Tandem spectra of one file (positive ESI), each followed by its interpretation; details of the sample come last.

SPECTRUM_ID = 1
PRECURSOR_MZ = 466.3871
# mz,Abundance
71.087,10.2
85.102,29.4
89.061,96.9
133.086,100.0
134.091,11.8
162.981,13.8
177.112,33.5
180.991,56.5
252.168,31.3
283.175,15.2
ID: Low-mass fragments fit 89.061 C4H9O2+, 85.102 C6H13+, 71.087 C5H11+. Commonly read as 89.061 (polyethylene glycol unit), though other structures fit. It comes off at 7.5 min.

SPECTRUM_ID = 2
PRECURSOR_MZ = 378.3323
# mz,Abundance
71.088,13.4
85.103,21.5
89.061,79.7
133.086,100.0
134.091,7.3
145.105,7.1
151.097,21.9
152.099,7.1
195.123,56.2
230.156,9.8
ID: Low-mass fragments fit 89.061 C4H9O2+, 85.103 C6H13+. Commonly read as 89.061 (polyethylene glycol unit), though other structures fit. It comes off at 7.5 min.

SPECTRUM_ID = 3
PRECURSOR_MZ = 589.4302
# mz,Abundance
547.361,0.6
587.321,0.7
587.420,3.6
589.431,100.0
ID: Ion formula C30H62NaO9+; adduct and structure open. Another ion of the same compound would help confirm this. It comes off at 7.7 min.

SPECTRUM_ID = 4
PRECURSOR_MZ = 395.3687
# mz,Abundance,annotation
109.103,27.2,C8H13+
131.085,24.6,C10H11+
133.100,64.4,C10H13+
145.102,100.0,C11H13+
147.116,47.9,C11H15+
157.101,27.6,C12H13+
159.117,83.2,C12H15+
173.133,31.5,C13H17+
213.165,23.8,C16H21+
395.369,94.8,C29H47+ precursor
ID: C29H47+; most likely C29H50O2 as [M+H-2H2O]+. No structure assigned. Likely class: Steroids and steroid derivatives. Confidence 0.89. It comes off at 7.8 min.

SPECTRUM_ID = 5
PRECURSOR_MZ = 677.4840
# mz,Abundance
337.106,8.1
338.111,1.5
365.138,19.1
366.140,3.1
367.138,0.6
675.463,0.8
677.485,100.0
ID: Ion formula probably C34H70NaO11+. Another ion of the same compound would help confirm this. It comes off at 7.8 min.

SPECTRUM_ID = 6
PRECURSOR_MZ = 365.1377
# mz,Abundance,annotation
105.034,5.7,C7H5O+
163.076,4.5,C10H11O2+
243.098,7.4,C13H16NaO3+
365.138,100.0,C20H22NaO5+ precursor
ID: C20H22NaO5+; most likely C20H22O5 as [M+Na]+. No structure assigned. Likely class: Benzene and substituted derivatives. A better scan would help confirm this. Confidence 0.88. It comes off at 8.0 min.
Candidates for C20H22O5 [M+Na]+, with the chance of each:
- Di(propylene glycol) dibenzoate, CC(COCC(C)OC(=O)c1ccccc1)OC(=O)c1ccccc1, p=0.18
- 2-(2-benzoyloxypropoxy)propyl benzoate, CC(COC(=O)c1ccccc1)OCC(C)OC(=O)c1ccccc1, p=0.14
- 1-(1-benzoyloxypropoxy)propyl benzoate, CCC(OC(=O)c1ccccc1)OC(CC)OC(=O)c1ccccc1, p=0.06
- 3-(3-benzoyloxypropoxy)propyl benzoate, O=C(OCCCOCCCOC(=O)c1ccccc1)c1ccccc1, p=0.03
- something else, p=0.59

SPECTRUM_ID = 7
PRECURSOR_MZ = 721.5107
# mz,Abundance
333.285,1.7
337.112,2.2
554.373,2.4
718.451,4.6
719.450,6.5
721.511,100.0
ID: Ion formula probably C36H74NaO12+. Another ion of the same compound would help confirm this. It comes off at 8.0 min.

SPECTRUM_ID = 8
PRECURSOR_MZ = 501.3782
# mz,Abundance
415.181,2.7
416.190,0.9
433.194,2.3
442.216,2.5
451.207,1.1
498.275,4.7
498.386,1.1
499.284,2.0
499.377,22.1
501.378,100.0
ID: Ion formula probably C26H54NaO7+. Another ion of the same compound would help confirm this. It comes off at 8.0 min.

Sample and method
Organism or sample type: Homo sapiens
Instrument: maXis
Study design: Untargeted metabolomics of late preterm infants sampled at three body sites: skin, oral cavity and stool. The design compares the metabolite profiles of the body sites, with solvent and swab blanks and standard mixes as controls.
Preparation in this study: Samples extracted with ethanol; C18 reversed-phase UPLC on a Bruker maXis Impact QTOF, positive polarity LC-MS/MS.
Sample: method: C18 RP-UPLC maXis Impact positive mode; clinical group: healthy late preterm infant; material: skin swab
